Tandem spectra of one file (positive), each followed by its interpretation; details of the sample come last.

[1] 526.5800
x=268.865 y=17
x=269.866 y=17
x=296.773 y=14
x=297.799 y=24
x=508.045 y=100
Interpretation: Likely inorganic or metal-containing ion. It comes off at 65.9 min.

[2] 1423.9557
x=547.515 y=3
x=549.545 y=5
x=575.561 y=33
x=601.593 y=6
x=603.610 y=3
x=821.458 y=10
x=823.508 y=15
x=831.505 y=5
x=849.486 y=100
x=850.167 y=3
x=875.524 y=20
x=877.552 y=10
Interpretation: Ion formula probably C77H142NaO17P2+. This scan alone may not settle the call. Some main peaks are unassigned, so the spectrum may be mixed. It comes off at 65.9 min.

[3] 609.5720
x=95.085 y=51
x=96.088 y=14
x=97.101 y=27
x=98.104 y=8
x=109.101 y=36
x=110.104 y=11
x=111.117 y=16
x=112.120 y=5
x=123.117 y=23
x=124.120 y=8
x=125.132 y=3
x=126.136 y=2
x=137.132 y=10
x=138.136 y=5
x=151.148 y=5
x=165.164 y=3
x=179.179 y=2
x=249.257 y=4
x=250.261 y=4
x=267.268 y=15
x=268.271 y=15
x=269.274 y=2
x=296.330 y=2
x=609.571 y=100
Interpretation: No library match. Formula: undetermined. Fragments with one fitting formula: 151.148 C11H19+, 137.132 C10H17+, 125.132 C9H17+, 123.117 C9H15+, 111.117 C8H15+, 109.101 C8H13+, 97.101 C7H13+, 95.085 C7H11+. It comes off at 65.4 min.

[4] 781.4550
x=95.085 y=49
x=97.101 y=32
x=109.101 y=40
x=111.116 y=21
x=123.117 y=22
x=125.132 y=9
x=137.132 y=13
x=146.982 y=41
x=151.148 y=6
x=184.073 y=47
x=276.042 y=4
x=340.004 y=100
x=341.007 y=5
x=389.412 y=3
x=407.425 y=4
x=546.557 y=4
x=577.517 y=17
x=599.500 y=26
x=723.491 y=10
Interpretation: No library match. Formula: undetermined. Fragments with one fitting formula: 151.148 C11H19+, 137.132 C10H17+, 125.132 C9H17+, 123.117 C9H15+, 111.116 C8H15+, 109.101 C8H13+, 97.101 C7H13+, 95.085 C7H11+. It comes off at 65.9 min.

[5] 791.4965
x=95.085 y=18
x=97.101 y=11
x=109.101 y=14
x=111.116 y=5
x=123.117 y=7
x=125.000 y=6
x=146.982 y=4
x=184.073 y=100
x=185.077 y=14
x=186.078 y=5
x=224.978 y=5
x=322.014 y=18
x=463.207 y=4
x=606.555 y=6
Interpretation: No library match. Formula: undetermined. Fragments with one fitting formula: 123.117 C9H15+, 109.101 C8H13+, 97.101 C7H13+, 95.085 C7H11+. It comes off at 65.3 min.

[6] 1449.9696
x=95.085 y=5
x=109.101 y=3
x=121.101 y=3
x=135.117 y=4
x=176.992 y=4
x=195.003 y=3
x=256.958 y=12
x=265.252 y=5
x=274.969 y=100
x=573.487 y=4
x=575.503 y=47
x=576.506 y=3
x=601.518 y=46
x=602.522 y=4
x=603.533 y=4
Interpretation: Fragments: 274.969 C3H10NaO9P2+, 256.958 C3H8NaO8P2+. Ion formula probably C79H144NaO17P2+. It comes off at 65.8 min.

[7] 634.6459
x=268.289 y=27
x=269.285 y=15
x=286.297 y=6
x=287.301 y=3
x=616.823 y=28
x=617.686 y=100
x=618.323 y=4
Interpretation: Ion formula probably C42H84NO2+. Some main peaks are unassigned, so the spectrum may be mixed. It comes off at 65.6 min.

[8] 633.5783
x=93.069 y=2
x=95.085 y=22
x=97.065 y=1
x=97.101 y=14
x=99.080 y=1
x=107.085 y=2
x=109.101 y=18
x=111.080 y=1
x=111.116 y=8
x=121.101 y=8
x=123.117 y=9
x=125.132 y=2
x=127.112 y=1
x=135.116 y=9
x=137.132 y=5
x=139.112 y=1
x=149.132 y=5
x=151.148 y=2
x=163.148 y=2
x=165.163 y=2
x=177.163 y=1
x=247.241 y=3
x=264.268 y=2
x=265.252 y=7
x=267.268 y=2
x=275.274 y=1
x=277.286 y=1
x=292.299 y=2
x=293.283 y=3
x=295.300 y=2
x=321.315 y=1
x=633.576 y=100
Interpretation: Fragment formulas: 109.101 C8H13+, 95.085 C7H11+. Ion formula probably C41H77O4+. It comes off at 65.5 min.

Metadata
Organism or sample type: Homo sapiens
Instrument: LTQ Orbitrap Velos
Time: 0 hours
Material: Calu-3 2B4 cells
Method: lipidomics, positive mode
Treatment: icMERS-CoV infection
Study: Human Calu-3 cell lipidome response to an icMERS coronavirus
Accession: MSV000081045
